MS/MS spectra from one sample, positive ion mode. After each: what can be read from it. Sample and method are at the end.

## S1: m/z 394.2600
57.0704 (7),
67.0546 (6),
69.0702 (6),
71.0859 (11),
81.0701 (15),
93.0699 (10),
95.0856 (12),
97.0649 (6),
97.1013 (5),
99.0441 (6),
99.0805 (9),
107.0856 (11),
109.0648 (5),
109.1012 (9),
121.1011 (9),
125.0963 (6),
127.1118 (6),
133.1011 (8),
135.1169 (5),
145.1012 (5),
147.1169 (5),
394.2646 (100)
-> Tentative composition C22H36NO5+. (p = 0.63). Retention time: 4.1 min.

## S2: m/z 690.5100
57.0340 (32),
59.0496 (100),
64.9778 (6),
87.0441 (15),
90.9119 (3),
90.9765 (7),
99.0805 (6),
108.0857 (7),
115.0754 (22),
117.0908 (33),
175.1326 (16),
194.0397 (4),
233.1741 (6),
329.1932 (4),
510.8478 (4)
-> Small ions: 87.0441 C4H7O2+, 59.0496 C3H7O+, 57.0340 C3H5O+. Retention time: 7.0 min.

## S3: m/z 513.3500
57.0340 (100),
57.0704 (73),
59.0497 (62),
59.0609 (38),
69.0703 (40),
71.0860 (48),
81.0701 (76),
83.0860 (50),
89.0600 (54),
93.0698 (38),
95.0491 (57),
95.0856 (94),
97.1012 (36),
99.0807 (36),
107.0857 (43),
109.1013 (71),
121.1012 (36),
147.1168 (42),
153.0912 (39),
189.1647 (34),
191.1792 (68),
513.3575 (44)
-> Small ions: 95.0856 C7H11+, 81.0701 C6H9+, 57.0340 C3H5O+. Retention time: 5.3 min.

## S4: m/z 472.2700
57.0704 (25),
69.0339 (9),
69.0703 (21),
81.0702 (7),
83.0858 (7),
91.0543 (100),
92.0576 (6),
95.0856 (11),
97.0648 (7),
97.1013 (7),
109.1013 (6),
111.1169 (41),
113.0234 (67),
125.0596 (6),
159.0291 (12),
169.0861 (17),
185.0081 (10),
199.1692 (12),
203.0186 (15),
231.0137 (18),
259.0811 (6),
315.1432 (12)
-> C27H38NO6+; most likely C27H34O6 as [M+NH4]+. No structure assigned. (p = 0.75). Retention time: 5.0 min.
Ranked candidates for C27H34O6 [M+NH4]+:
- CC(C)C(=O)OCC(C)(C)C(OC(=O)c1ccccc1C(=O)OCc1ccccc1)C(C)C, p=0.43
- CC(C)C(=O)OCC(C)(C)C(OC(=O)c1ccc(C(=O)OCc2ccccc2)cc1)C(C)C, p=0.05
- not listed, p=0.52

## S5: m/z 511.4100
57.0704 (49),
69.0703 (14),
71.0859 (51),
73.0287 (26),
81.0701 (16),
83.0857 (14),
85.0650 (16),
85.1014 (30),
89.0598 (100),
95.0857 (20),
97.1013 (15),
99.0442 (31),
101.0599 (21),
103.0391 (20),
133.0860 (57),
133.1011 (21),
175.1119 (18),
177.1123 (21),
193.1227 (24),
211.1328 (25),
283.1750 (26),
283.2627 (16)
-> Tentative composition C29H55N2O5+. (p = 0.51). Retention time: 5.1 min.

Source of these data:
Organism: Homo sapiens
Acquired on: Q Exactive
Sample: material: arm skin swab; extract: ethanol-water (9:1); method: C18 reverse phase, positive ESI, Q Exactive
